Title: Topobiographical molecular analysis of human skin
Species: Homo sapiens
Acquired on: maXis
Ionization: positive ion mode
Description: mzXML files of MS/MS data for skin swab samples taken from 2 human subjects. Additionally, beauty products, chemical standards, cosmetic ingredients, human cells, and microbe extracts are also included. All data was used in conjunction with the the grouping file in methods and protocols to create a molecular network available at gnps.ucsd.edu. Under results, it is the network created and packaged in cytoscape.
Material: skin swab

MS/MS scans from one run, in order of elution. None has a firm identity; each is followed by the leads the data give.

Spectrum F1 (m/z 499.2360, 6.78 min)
105.0341[27%] [C7H5O+] / 106.0372[6%] / 111.0777[4%] / 123.0438[4%] / 177.0917[100%] [C11H13O2+]
178.0917[10%] / 192.1037[3%] / 200.1358[3%] / 205.1110[3%] / 223.2154[3%]
261.1046[3%] / 292.1564[3%] / 301.2553[3%] / 311.2825[3%] / 321.1959[3%]
328.2897[3%] / 334.2531[3%] / 377.1953[16%] [C21H29O6+] / 378.1975[5%] / 428.2671[3%]
482.3759[3%] / 497.3629[15%]
-> Best ion formula, uncertain: C28H35O8+. Another ion of the same compound would help confirm this. Confidence 0.54.

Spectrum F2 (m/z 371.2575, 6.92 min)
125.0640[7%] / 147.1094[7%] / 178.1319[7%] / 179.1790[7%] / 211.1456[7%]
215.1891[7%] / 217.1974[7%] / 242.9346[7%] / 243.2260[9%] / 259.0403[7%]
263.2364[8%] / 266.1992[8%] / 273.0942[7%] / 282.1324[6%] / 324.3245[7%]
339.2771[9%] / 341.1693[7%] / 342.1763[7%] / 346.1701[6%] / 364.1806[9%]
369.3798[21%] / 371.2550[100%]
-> Best ion formula, uncertain: C22H36NaO3+. Another ion of the same compound would help confirm this.

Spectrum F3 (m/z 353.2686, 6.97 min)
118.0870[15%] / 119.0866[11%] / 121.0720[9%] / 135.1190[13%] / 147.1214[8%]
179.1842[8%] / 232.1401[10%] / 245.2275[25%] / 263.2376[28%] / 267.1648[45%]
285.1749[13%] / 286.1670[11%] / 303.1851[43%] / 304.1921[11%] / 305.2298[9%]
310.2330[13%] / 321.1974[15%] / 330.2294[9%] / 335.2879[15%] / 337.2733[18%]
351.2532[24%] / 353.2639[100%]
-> Best ion formula, uncertain: C21H37O4+. A better scan would help confirm this.

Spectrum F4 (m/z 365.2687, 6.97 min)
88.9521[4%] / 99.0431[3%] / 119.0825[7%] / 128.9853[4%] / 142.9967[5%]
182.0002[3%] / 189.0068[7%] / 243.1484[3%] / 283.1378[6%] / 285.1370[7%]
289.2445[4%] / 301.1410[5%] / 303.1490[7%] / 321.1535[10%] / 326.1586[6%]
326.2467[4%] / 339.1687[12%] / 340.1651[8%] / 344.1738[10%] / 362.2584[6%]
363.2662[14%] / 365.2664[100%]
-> Best ion formula, uncertain: C20H38NaO4+. Another ion of the same compound would help confirm this.

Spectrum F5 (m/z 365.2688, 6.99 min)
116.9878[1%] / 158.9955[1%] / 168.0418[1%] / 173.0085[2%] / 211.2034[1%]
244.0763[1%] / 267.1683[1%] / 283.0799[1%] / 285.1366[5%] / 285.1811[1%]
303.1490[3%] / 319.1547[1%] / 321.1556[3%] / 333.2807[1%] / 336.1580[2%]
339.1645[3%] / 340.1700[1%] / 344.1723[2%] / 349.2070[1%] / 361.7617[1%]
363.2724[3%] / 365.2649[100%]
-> Best ion formula, uncertain: C20H38NaO4+. Another ion of the same compound would help confirm this.

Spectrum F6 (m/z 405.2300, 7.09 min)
282.2775[6%] / 302.1462[6%] / 304.2926[5%] / 323.1407[6%] / 325.2719[100%] [C18H38NaO3+ (SO3 lost)]
326.2713[34%] / 327.2670[9%] / 385.2165[5%] / 396.1900[7%]
-> Best ion formula, uncertain: C18H38NaO6S+. A better scan would help confirm this. Confidence 0.68.
Candidates for C18H38O6S [M+Na]+, with the chance of each: 0.27 2-(2-tetradecoxyethoxy)ethyl hydrogen sulfate, CCCCCCCCCCCCCCOCCOCCOS(=O)(=O)O | 0.73 other

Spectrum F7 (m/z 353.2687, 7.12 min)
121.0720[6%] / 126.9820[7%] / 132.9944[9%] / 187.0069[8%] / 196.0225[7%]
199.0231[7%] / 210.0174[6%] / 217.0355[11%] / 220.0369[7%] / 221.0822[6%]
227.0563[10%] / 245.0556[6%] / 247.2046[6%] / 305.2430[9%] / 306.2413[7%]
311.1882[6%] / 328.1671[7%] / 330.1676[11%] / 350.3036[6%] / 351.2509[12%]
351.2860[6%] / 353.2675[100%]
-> Best ion formula, uncertain: C21H37O4+. A better scan would help confirm this.

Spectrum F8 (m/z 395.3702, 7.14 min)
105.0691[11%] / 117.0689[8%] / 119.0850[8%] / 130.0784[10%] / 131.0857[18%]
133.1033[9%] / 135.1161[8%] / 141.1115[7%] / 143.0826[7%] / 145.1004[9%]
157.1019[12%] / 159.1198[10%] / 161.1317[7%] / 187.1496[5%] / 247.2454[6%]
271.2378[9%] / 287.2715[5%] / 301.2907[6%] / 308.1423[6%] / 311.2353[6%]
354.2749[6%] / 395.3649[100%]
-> Best ion formula, uncertain: C29H47+. A better scan would help confirm this.
